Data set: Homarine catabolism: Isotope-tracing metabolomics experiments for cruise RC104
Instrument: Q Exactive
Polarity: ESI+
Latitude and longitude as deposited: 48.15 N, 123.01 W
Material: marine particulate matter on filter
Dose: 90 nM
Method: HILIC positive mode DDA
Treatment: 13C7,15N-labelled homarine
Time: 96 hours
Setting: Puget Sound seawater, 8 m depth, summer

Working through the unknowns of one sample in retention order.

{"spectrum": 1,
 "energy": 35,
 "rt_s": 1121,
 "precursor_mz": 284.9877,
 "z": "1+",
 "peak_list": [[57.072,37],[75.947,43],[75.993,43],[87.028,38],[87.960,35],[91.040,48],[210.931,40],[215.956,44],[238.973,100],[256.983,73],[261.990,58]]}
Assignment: Reads as inorganic or metal-containing ion. A better scan would help confirm this.

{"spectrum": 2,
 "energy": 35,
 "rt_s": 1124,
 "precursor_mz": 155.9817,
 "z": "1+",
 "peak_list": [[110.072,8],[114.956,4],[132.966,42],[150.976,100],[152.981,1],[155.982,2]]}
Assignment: Reads as inorganic or metal-containing ion.

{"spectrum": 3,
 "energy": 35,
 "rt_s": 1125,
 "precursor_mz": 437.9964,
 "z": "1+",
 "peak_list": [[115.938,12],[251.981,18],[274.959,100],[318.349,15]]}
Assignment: Reads as inorganic or metal-containing ion.

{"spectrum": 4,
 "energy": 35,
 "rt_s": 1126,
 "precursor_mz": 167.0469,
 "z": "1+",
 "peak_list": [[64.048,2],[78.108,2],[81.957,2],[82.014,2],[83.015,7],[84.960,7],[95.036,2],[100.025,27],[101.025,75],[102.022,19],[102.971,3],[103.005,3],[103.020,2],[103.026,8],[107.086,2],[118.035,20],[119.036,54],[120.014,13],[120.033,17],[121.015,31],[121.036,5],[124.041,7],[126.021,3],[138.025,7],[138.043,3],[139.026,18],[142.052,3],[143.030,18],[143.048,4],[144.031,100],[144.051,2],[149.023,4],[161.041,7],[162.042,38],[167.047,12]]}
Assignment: No confident formula. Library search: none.

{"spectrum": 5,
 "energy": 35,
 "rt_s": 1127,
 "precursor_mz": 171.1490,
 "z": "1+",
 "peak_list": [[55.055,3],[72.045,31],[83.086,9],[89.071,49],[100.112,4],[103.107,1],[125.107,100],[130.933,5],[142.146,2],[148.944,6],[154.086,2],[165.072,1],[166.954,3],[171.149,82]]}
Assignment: Ion C9H19N2O+, likely [M+H]+ of C9H18N2O; structure open. A better scan would help confirm this. The spectrum may be mixed.
Fragment ions: 72.045 C3H6NO+ (loss of C6H13N) | 83.086 C6H11+ (loss of C3H8N2O) | 89.071 C3H9N2O+ (loss of C6H10) | 125.107 C7H13N2+ (loss of C2H6O) | 171.149 C9H19N2O+ (precursor)
Structure candidates for C9H18N2O [M+H]+, most likely first: 3-Cyclohexyl-1,1-dimethylurea, CN(C)C(=O)NC1CCCCC1 (14%) | not listed (86%)

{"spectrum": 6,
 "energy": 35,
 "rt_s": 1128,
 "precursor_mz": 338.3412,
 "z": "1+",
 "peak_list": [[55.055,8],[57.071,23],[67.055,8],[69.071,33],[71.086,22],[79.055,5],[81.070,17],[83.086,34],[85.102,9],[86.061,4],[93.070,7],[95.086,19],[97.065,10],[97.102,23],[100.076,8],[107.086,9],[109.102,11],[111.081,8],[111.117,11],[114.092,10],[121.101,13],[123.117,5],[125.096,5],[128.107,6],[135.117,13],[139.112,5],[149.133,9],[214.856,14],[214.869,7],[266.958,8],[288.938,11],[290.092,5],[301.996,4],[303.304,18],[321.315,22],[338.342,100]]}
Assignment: Likely the lipid FA 22:1 amide (C22H43NO, [M+H]+).
Fragment ions: 55.055 C4H7+ | 57.071 C4H9+ | 67.055 C5H7+ | 69.071 C5H9+ | 71.086 C5H11+ | 79.055 C6H7+ | 81.070 C6H9+ | 83.086 C6H11+ | 85.102 C6H13+ | 86.061 C4H8NO+ | 93.070 C7H9+ | 95.086 C7H11+ | 97.065 C6H9O+ | 97.102 C7H13+ | 100.076 C5H10NO+ | 107.086 C8H11+ | 109.102 C8H13+ | 111.081 C7H11O+ | 111.117 C8H15+ | 114.092 C6H12NO+ | 121.101 C9H13+ | 123.117 C9H15+ | 125.096 C8H13O+ | 128.107 C7H14NO+ | 135.117 C10H15+ | 139.112 C9H15O+ | 149.133 C11H17+ | 338.342 C22H44NO+ (precursor)

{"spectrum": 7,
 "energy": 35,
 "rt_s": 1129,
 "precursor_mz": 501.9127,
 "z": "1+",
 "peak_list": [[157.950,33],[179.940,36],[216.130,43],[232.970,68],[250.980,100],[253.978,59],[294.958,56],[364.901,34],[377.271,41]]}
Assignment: Reads as inorganic or metal-containing ion.

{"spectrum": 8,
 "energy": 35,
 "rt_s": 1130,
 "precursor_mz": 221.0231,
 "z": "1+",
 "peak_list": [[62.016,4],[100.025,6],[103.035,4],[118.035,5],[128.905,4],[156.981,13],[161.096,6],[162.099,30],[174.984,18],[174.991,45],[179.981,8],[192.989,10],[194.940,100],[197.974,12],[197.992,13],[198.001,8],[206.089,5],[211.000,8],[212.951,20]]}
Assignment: Reads as inorganic or metal-containing ion. A better scan would help confirm this.
